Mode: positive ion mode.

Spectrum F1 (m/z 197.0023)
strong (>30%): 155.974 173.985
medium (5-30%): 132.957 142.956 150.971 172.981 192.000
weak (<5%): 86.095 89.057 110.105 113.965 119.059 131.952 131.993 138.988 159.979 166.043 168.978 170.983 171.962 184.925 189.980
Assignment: Reads as inorganic or metal-containing ion. RT 403 s.

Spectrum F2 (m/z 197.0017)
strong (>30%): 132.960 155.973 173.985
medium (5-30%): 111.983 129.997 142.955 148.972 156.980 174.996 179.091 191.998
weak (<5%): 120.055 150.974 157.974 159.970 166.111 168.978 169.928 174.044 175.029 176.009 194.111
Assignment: Reads as inorganic or metal-containing ion. RT 404 s.

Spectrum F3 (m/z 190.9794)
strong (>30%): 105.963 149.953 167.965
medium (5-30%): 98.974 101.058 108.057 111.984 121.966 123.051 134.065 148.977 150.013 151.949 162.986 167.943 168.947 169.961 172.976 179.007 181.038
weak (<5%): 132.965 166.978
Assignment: Reads as inorganic or metal-containing ion. RT 404 s.

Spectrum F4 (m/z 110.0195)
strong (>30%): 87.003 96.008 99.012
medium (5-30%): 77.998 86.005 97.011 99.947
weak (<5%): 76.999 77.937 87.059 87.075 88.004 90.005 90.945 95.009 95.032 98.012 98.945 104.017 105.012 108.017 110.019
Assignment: Likely magnesium adduct ion: MgC2H7O2Na+. RT 405 s.

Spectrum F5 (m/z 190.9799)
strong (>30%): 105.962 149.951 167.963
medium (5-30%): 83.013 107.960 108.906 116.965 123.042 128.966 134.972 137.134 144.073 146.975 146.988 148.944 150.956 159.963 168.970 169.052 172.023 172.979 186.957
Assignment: Reads as inorganic or metal-containing ion. RT 405 s.

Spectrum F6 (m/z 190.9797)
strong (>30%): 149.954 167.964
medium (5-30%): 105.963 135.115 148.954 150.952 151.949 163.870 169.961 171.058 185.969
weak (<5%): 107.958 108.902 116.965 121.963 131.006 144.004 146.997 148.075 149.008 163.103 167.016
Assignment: Reads as inorganic or metal-containing ion. RT 406 s.

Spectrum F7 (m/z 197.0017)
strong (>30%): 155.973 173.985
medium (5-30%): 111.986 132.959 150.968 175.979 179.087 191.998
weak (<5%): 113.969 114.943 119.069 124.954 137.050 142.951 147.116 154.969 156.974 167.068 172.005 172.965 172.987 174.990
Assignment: Reads as inorganic or metal-containing ion. RT 406 s.

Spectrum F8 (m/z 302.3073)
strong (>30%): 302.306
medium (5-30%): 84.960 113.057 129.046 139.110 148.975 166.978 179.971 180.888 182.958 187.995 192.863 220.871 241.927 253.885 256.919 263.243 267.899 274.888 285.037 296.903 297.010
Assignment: Ion formula probably C18H40NO2+. This scan alone may not settle the call. Some main peaks are unassigned, so the spectrum may be mixed. RT 407 s.

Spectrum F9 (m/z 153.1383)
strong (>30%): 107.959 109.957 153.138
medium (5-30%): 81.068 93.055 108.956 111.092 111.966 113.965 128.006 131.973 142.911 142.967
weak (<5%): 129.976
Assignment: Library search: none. No formula scored well. Losses from the precursor: C3H6 to 111.092. RT 409 s.

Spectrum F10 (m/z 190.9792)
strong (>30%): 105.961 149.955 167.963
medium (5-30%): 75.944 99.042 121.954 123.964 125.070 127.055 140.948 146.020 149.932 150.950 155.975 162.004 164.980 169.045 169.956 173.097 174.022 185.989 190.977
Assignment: Reads as inorganic or metal-containing ion. This scan alone may not settle the call. RT 410 s.

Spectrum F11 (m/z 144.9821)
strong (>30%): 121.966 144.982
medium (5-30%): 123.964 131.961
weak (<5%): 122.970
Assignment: Reads as inorganic or metal-containing ion. RT 411 s.

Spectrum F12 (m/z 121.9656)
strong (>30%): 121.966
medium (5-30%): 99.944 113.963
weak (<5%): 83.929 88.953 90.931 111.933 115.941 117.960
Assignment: Reads as inorganic or metal-containing ion. This scan alone may not settle the call. RT 411 s.

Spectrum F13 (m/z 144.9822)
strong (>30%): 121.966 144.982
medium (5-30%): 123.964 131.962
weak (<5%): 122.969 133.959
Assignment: Reads as inorganic or metal-containing ion. RT 412 s.

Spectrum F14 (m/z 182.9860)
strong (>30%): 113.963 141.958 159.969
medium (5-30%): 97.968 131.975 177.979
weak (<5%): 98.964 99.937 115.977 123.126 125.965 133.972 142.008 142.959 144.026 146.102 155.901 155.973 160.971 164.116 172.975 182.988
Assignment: Reads as inorganic or metal-containing ion. RT 412 s.

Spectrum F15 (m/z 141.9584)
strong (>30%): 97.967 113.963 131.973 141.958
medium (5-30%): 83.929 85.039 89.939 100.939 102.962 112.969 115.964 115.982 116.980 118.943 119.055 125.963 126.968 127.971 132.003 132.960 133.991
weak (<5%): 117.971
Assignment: Reads as inorganic or metal-containing ion. RT 413 s.

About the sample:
Mass spectrometer: maXis
Run type: blank
Dataset: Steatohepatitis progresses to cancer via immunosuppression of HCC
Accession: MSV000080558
